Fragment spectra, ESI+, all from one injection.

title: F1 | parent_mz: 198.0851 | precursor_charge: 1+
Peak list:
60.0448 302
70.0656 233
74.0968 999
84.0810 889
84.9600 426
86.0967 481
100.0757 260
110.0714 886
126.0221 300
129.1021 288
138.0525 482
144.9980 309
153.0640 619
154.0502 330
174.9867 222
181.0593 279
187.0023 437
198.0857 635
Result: Neutral losses: NH3 to 181.0593, CH3NO to 153.0640. Fragments with one fitting formula: 74.0968 C4H12N+, 70.0656 C4H8N+, 60.0448 C2H6NO+. Candidate ion formulas, none certain: C6H13N3NaO3+ 0.19. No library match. RT 0.3 min.

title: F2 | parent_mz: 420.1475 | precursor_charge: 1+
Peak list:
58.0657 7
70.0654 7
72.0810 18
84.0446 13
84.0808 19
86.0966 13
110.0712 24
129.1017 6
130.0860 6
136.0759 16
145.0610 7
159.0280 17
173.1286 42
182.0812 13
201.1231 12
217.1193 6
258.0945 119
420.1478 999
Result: Neutral losses: C6H10O5 to 258.0945. Fragments with one fitting formula: 86.0966 C5H12N+, 84.0808 C5H10N+, 84.0446 C4H6NO+, 72.0810 C4H10N+, 70.0654 C4H8N+, 58.0657 C3H8N+. No confident formula. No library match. RT 0.4 min.

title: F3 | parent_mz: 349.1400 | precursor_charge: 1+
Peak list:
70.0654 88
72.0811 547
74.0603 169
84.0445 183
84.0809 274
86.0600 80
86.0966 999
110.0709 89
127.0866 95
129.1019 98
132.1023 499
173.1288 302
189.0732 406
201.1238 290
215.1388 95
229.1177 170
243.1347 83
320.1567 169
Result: Fragments with one fitting formula: 132.1023 C6H14NO2+, 110.0709 C5H8N3+, 86.0966 C5H12N+, 86.0600 C4H8NO+, 84.0809 C5H10N+, 84.0445 C4H6NO+, 74.0603 C3H8NO+, 72.0811 C4H10N+, 70.0654 C4H8N+. Candidate ion formulas, none certain: C17H21N2O6+ 0.14. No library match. RT 0.4 min.

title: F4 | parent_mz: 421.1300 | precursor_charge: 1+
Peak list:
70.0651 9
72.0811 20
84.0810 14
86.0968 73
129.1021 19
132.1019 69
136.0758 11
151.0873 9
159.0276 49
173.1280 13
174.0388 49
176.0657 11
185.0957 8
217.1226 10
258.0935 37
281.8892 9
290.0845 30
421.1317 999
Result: Fragments with one fitting formula: 86.0968 C5H12N+, 84.0810 C5H10N+, 72.0811 C4H10N+, 70.0651 C4H8N+. No confident formula. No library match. RT 0.4 min.

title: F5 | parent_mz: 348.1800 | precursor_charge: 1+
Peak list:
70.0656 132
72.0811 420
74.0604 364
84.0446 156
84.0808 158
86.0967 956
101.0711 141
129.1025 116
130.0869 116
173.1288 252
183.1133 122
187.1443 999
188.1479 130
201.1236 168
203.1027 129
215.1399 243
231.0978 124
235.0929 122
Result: Fragments with one fitting formula: 130.0869 C6H12NO2+, 101.0711 C4H9N2O+, 86.0967 C5H12N+, 84.0808 C5H10N+, 84.0446 C4H6NO+, 74.0604 C3H8NO+, 72.0811 C4H10N+, 70.0656 C4H8N+. No confident formula. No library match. RT 0.5 min.

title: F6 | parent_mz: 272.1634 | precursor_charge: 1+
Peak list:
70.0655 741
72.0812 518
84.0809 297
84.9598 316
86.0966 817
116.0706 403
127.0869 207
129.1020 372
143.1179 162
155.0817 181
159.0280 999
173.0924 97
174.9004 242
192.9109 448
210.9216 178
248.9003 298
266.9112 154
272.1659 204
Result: Fragments with one fitting formula: 116.0706 C5H10NO2+, 86.0966 C5H12N+, 84.0809 C5H10N+, 72.0812 C4H10N+, 70.0655 C4H8N+. No confident formula. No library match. RT 0.6 min.

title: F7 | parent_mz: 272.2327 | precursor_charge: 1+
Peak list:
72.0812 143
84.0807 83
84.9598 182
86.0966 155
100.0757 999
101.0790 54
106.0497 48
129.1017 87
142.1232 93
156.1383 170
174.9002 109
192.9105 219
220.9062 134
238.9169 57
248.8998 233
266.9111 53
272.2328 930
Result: Likely formula C14H29N3O2 ([M+H]+, ion C14H30N3O2+). Estimated probability 0.79. RT 1.4 min.
Chance of each structure for C14H29N3O2 [M+H]+: CCCCC(=O)NCCCCNCCCNC(C)=O (in silico) (0.17); CCC(C)C(=O)NCCCCNCCCNC(C)=O (in silico) (0.03); something else (0.80)
Annotated peaks: 72.0812: C4H10N+; 84.0807: C5H10N+; 86.0966: C5H12N+; 100.0757: C5H10NO+; 129.1017: C6H13N2O+; 142.1232: C8H16NO+; 156.1383: C9H18NO+; 272.2328: C14H30N3O2+ (precursor)

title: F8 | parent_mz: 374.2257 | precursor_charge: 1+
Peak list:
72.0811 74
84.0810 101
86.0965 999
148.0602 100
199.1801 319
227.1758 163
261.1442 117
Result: [M+H]+ of C17H31N3O6; a weak lead is Ile-Ile-Glu, CCC(C)C(N)C(=O)NC(C(=O)NC(CCC(=O)O)C(=O)O)C(C)CC or something close to it. Estimated probability 0.51. RT 1.5 min.
Chance of each structure for C17H31N3O6 [M+H]+: Ile-Ile-Glu, CCC(C)C(N)C(=O)NC(C(=O)NC(CCC(=O)O)C(=O)O)C(C)CC (0.17); Leu-Leu-Glu, CC(C)CC(N)C(=O)NC(CC(C)C)C(=O)NC(CCC(=O)O)C(=O)O (0.10); Ile-Leu-Glu, CCC(C)C(N)C(=O)NC(CC(C)C)C(=O)NC(CCC(=O)O)C(=O)O (0.07); Leu-Ile-Glu, CCC(C)C(NC(=O)C(N)CC(C)C)C(=O)NC(CCC(=O)O)C(=O)O (0.05); something else (0.61)
Annotated peaks: 72.0811: C4H10N+; 84.0810: C5H10N+; 86.0965: C5H12N+; 148.0602: C5H10NO4+; 199.1801: C11H23N2O+; 227.1758: C12H23N2O2+; 261.1442: C11H21N2O5+

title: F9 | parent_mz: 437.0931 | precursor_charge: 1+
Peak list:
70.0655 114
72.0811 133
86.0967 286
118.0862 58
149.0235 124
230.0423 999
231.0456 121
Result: Fragments with one fitting formula: 118.0862 C5H12NO2+, 86.0967 C5H12N+, 72.0811 C4H10N+, 70.0655 C4H8N+. Candidate ion formulas, none certain: C17H17N4O10+ 0.22. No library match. RT 1.7 min.

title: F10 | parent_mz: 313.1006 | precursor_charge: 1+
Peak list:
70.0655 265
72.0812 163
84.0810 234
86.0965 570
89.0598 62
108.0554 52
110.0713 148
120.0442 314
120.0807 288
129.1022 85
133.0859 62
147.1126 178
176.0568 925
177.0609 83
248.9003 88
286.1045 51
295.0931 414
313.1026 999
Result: Fragments with one fitting formula: 147.1126 C6H15N2O2+, 120.0807 C8H10N+, 89.0598 C4H9O2+, 86.0965 C5H12N+, 84.0810 C5H10N+, 72.0812 C4H10N+, 70.0655 C4H8N+. No confident formula. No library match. RT 1.9 min.

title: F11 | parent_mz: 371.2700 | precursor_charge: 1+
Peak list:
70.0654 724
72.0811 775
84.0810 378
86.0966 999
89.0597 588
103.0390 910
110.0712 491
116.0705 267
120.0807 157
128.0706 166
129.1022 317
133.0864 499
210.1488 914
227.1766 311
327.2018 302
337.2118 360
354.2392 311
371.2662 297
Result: Fragments with one fitting formula: 133.0864 C6H13O3+, 120.0807 C8H10N+, 116.0705 C5H10NO2+, 103.0390 C4H7O3+, 89.0597 C4H9O2+, 86.0966 C5H12N+, 84.0810 C5H10N+, 72.0811 C4H10N+, 70.0654 C4H8N+. No confident formula. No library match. RT 1.9 min.

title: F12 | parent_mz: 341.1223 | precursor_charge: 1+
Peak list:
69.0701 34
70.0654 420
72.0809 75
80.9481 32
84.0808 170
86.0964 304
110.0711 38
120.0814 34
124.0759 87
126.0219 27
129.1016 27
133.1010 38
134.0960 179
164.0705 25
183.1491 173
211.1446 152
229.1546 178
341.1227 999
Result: Fragments with one fitting formula: 134.0960 C9H12N+, 133.1010 C10H13+, 120.0814 C8H10N+, 86.0964 C5H12N+, 84.0808 C5H10N+, 72.0809 C4H10N+, 70.0654 C4H8N+, 69.0701 C5H9+. No confident formula. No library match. RT 2.4 min.

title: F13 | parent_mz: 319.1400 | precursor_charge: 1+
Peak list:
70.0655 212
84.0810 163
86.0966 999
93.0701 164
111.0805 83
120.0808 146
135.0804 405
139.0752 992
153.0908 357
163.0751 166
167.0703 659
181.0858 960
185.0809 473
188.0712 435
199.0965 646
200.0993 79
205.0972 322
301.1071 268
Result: Fragments with one fitting formula: 120.0808 C8H10N+, 93.0701 C7H9+, 86.0966 C5H12N+, 84.0810 C5H10N+, 70.0655 C4H8N+. Candidate ion formulas, none certain: C15H19N4O4+ 0.27. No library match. RT 2.4 min.

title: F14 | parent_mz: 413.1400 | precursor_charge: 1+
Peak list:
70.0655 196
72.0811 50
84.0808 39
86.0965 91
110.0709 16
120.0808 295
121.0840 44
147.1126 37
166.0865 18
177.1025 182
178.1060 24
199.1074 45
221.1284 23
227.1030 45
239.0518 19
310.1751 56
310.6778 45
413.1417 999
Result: Fragments with one fitting formula: 147.1126 C6H15N2O2+, 120.0808 C8H10N+, 110.0709 C5H8N3+, 86.0965 C5H12N+, 84.0808 C5H10N+, 72.0811 C4H10N+, 70.0655 C4H8N+. No confident formula. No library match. RT 2.6 min.

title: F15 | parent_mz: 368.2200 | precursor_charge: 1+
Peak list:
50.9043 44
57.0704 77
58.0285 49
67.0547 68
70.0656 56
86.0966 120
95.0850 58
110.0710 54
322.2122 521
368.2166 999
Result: Likely formula C18H29N3O5 ([M+H]+, ion C18H30N3O5+). Class: Carboxylic acids and derivatives. Estimated probability 0.79. RT 2.9 min.
Chance of each structure for C18H29N3O5 [M+H]+: O=C(O)CCCCCCCCCCC(=O)NC(Cc1cnc[nH]1)C(=O)O (in silico) (0.14); CC(C)C(O)CC1CCC(C(C)C(=O)NC(Cc2cnc[nH]2)C(=O)O)O1 (in silico) (0.03); something else (0.83)
Annotated peaks: 57.0704: C4H9+; 58.0285: C2H4NO+; 67.0547: C5H7+; 70.0656: C4H8N+; 86.0966: C5H12N+; 95.0850: C7H11+; 110.0710: C5H8N3+; 322.2122: C17H28N3O3+ (loss of CH2O2); 368.2166: C18H30N3O5+ (precursor)

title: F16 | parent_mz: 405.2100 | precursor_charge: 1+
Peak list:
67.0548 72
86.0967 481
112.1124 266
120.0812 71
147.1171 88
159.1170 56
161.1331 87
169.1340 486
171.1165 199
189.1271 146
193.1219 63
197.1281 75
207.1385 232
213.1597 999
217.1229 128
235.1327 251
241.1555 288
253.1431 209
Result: Fragments with one fitting formula: 171.1165 C13H15+, 169.1340 C9H17N2O+, 161.1331 C12H17+, 159.1170 C12H15+, 147.1171 C11H15+, 120.0812 C8H10N+, 112.1124 C7H14N+, 86.0967 C5H12N+, 67.0548 C5H7+. No confident formula. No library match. RT 3.0 min.

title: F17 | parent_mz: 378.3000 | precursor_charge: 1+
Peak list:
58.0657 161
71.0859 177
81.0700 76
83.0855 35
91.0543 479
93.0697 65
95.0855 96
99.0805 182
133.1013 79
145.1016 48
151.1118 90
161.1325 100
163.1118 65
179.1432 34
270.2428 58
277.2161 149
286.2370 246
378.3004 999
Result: The ion is C23H40NO3+. A better scan would help confirm this. Estimated probability 0.98. RT 3.3 min.
Annotated peaks: 58.0657: C3H8N+; 71.0859: C5H11+; 81.0700: C6H9+; 83.0855: C6H11+; 91.0543: C7H7+; 93.0697: C7H9+; 95.0855: C7H11+; 99.0805: C6H11O+; 133.1013: C10H13+; 145.1016: C11H13+; 151.1118: C10H15O+; 161.1325: C12H17+; 163.1118: C11H15O+; 179.1432: C12H19O+; 270.2428: C16H32NO2+; 277.2161: C18H29O2+; 286.2370: C16H32NO3+ (loss of C7H8); 378.3004: C23H40NO3+ (precursor)

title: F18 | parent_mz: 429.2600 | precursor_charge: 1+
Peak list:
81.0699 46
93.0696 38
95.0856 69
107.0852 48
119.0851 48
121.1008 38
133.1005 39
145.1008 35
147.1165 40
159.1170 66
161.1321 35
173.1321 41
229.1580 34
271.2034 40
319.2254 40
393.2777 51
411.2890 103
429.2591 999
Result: Likely formula C24H38O5 ([M+Na]+, ion C24H38NaO5+). A better scan would help confirm this. Estimated probability 0.78. RT 3.6 min.
Chance of each structure for C24H38O5 [M+Na]+: 3-alpha-7-beta-12-keto, CC(CCC(=O)O)C1CCC2C3C(O)CC4CC(O)CCC4(C)C3CC(=O)C12C (0.12); something else (0.88)
Annotated peaks: 81.0699: C6H9+; 93.0696: C7H9+; 95.0856: C7H11+; 107.0852: C8H11+; 119.0851: C9H11+; 121.1008: C9H13+; 133.1005: C10H13+; 145.1008: C11H13+; 147.1165: C11H15+; 159.1170: C12H15+; 161.1321: C12H17+; 173.1321: C13H17+; 229.1580: C16H21O+; 271.2034: C17H28NaO+; 429.2591: C24H38NaO5+ (precursor)

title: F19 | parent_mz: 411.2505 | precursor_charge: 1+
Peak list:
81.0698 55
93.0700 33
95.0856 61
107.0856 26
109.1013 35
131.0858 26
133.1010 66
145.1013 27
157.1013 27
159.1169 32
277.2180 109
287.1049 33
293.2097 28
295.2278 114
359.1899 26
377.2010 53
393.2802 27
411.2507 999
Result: Best ion formula, uncertain: C24H36NaO4+. Estimated probability 0.52. RT 3.7 min.
Annotated peaks: 81.0698: C6H9+; 93.0700: C7H9+; 95.0856: C7H11+; 107.0856: C8H11+; 109.1013: C8H13+; 131.0858: C10H11+; 133.1010: C10H13+; 145.1013: C11H13+; 157.1013: C12H13+; 159.1169: C12H15+; 277.2180: C18H29O2+; 295.2278: C18H31O3+; 411.2507: C24H36NaO4+ (precursor)

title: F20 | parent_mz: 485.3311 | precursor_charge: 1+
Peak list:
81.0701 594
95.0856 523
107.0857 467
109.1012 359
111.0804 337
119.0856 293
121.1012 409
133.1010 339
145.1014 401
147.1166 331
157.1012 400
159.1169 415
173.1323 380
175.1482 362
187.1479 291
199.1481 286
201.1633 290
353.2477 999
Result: Fragments with one fitting formula: 173.1323 C13H17+, 159.1169 C12H15+, 157.1012 C12H13+, 147.1166 C11H15+, 145.1014 C11H13+, 133.1010 C10H13+, 121.1012 C9H13+, 119.0856 C9H11+, 109.1012 C8H13+, 107.0857 C8H11+, 95.0856 C7H11+, 81.0701 C6H9+. Candidate ion formulas, none certain: C27H49O5S+ 0.14. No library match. RT 3.7 min.

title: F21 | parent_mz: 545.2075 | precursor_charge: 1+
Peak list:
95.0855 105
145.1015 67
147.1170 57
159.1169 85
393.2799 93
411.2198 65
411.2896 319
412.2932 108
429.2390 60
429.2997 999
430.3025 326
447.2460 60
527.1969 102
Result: Neutral losses: H2O to 527.1969. Fragments with one fitting formula: 159.1169 C12H15+, 147.1170 C11H15+, 145.1015 C11H13+, 95.0855 C7H11+. No confident formula. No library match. RT 3.8 min.

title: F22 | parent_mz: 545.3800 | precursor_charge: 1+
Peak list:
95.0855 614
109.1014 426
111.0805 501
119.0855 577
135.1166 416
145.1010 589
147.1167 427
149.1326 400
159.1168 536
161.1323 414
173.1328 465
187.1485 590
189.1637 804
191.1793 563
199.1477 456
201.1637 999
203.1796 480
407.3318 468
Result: Likely formula C33H52O6 ([M+H]+, ion C33H53O6+). Estimated probability 0.74. RT 3.9 min.
Annotated peaks: 95.0855: C7H11+; 109.1014: C8H13+; 111.0805: C7H11O+; 119.0855: C9H11+; 135.1166: C10H15+; 145.1010: C11H13+; 147.1167: C11H15+; 149.1326: C11H17+; 159.1168: C12H15+; 161.1323: C12H17+; 173.1328: C13H17+; 187.1485: C14H19+; 189.1637: C14H21+; 191.1793: C14H23+; 199.1477: C15H19+; 201.1637: C15H21+; 203.1796: C15H23+; 407.3318: C29H43O+

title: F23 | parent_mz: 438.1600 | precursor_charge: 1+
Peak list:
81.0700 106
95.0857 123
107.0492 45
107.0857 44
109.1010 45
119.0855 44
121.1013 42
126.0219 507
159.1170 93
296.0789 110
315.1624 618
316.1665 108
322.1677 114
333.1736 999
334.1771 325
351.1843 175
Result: Fragments with one fitting formula: 159.1170 C12H15+, 95.0857 C7H11+, 81.0700 C6H9+. No confident formula. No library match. RT 4.0 min.

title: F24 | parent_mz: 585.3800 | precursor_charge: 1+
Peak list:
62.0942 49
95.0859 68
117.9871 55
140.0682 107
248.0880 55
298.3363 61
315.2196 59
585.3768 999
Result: Best ion formula, uncertain: C33H54NaO7+. Another ion of the same compound would help confirm this. RT 4.1 min.

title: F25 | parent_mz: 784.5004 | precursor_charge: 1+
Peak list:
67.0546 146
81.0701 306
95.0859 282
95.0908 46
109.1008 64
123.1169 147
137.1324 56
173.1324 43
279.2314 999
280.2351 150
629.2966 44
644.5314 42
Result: Fragments with one fitting formula: 137.1324 C10H17+, 123.1169 C9H15+, 109.1008 C8H13+, 95.0859 C7H11+, 81.0701 C6H9+, 67.0546 C5H7+. No confident formula. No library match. RT 4.2 min.

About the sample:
Source: Mus musculus
Instrument: Q Exactive
Study design: Fecal metabolomics of mice subjected to sleep disruption compared with undisturbed controls. Mice on regular chow or high-fat diet were sampled before sleep disruption and 2 and 4 days after it began.
Preparation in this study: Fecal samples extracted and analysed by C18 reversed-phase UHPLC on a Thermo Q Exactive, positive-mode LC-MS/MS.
Strain: C57BL/6N
Material: feces
Method: C18 RP UHPLC, Q Exactive, positive mode
Latitude and longitude as deposited: 42.06 N, 87.67 W
Treatment: sleep disruption
Medium: high-fat diet
Time: day 4 of sleep disruption
Project: ONR MouseStudy
